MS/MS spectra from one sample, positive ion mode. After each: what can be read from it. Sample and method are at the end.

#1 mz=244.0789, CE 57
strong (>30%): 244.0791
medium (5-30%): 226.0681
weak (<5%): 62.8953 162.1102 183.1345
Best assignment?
Tentative composition C8H15NNaO6+. Retention time: 7.3 min.

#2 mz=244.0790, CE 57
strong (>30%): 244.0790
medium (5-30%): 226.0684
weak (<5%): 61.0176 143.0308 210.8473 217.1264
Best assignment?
Ion C8H15NNaO6+, likely [M+Na]+ of C8H15NO6; structure open. Confidence 0.81. Retention time: 7.4 min.
Peak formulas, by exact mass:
  m/z 244.0790 precursor
  m/z 226.0684 C8H13NNaO5+ (H2O lost)
  m/z 143.0308 C4H8NaO4+
Candidates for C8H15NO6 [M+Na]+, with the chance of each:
  N-Acetyl-D-Mannosamine, CC(=O)NC(C=O)C(O)C(O)C(O)CO, p=0.30
  none of these, p=0.70

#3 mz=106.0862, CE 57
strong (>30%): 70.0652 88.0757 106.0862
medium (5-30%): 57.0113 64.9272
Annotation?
[M+H]+ of C4H11NO2, probably Diethanolamine, OCCNCCO. Class: Organonitrogen compounds. Confidence 0.87. Retention time: 7.3 min.
Peak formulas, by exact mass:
  m/z 106.0862 precursor
  m/z 88.0757 C4H10NO+ (H2O lost)
  m/z 70.0652 C4H8N+ (2 H2O lost)
Candidates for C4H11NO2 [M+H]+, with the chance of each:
  Diethanolamine, OCCNCCO, p=0.87
  none of these, p=0.13

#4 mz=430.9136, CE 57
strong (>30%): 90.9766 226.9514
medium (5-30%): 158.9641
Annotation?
Likely inorganic or metal-containing ion. Confidence 0.80. Retention time: 7.4 min.

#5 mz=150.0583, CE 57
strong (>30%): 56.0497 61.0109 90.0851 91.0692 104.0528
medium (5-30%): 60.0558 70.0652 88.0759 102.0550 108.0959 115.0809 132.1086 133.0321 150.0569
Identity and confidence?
Composition C5H12NO2S+; not identified further. The spectrum may be mixed. Retention time: 7.3 min.

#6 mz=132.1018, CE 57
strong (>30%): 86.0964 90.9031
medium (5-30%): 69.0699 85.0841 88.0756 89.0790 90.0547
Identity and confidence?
[M+H]+ of C6H13NO2; a weak lead is Leucine, CC(C)CC(N)C(=O)O or something close to it. Class: Carboxylic acids and derivatives. Confidence 0.51. Retention time: 7.3 min.
Peak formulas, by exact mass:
  m/z 90.0547 C3H8NO2+ (C3H6 lost)
  m/z 88.0756 C4H10NO+ (C2H4O lost)
  m/z 86.0964 C5H12N+ (CH2O2 lost)
  m/z 69.0699 C5H9+ (CH5NO2 lost)
Candidates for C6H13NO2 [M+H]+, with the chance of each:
  Leucine, CC(C)CC(N)C(=O)O, p=0.51
  Isoleucine, CCC(C)C(N)C(=O)O, p=0.10
  Norleucine, CCCCC(N)C(=O)O, p=0.07
  none of these, p=0.32

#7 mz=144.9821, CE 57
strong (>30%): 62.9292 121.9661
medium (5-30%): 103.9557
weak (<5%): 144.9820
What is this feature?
Likely inorganic or metal-containing ion. Confidence 0.80. Retention time: 7.3 min.

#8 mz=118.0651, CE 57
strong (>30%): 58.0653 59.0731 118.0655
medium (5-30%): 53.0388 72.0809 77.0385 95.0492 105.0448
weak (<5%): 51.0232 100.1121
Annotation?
Composition C8H8N+; not identified further. The spectrum may be mixed. Retention time: 7.3 min.

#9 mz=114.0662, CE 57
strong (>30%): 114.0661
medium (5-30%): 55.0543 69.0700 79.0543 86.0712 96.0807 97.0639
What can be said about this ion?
Composition C4H8N3O+; not identified further. A better scan would help confirm this. The spectrum may be mixed. Retention time: 7.4 min.

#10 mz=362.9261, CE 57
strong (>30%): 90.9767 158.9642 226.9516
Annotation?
Likely inorganic or metal-containing ion. Confidence 0.80. Retention time: 7.4 min.

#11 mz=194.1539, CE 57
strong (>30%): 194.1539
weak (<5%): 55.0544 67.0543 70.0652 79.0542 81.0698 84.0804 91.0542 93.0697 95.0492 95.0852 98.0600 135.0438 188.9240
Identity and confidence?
Ion C12H20NO+, likely [M+H]+ of C12H19NO; structure open. Confidence 0.74. Retention time: 7.3 min.
Peak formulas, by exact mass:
  m/z 194.1539 precursor
  m/z 98.0600 C5H8NO+ (C7H12 lost)
  m/z 95.0852 C7H11+ (C5H9NO lost)
  m/z 95.0492 C6H7O+ (C6H13N lost)
  m/z 93.0697 C7H9+
  m/z 91.0542 C7H7+
  m/z 84.0804 C5H10N+
  m/z 81.0698 C6H9+
  m/z 79.0542 C6H7+
  m/z 70.0652 C4H8N+
  m/z 67.0543 C5H7+
  m/z 55.0544 C4H7+
Candidates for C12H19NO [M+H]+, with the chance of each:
  1-azatricyclo[7.3.1.05,13]tridecan-2-one, O=C1CCC2CCCC3CCCN1C32, p=0.17
  none of these, p=0.83

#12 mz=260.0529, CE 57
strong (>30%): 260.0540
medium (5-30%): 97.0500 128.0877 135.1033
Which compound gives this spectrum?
Composition C8H15KNO6+; not identified further. Another ion of the same compound would help confirm this. Retention time: 7.3 min.

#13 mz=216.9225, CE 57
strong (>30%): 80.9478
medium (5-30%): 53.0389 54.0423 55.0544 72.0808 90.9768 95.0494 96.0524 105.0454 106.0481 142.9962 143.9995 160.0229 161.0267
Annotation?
Probably not a sample metabolite as such: salt cluster ion, C2O2ClF3Na3+. Confidence 0.97. Retention time: 7.4 min.

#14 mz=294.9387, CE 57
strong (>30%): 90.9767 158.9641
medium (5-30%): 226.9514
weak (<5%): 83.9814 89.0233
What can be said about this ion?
Likely inorganic or metal-containing ion. Confidence 0.80. Retention time: 7.4 min.

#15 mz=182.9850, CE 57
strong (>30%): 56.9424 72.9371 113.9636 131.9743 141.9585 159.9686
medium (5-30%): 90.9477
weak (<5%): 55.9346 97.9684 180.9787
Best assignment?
Likely inorganic or metal-containing ion. Confidence 0.80. Retention time: 7.3 min.

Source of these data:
Organism: Homo sapiens
Acquired on: Thermo Q Exactive HF hybrid Orbitrap
Sample: treatment: mock infection (DMEM only); material: A549 cells; time: 4 days; strain: A549; genotype: Human
Dataset: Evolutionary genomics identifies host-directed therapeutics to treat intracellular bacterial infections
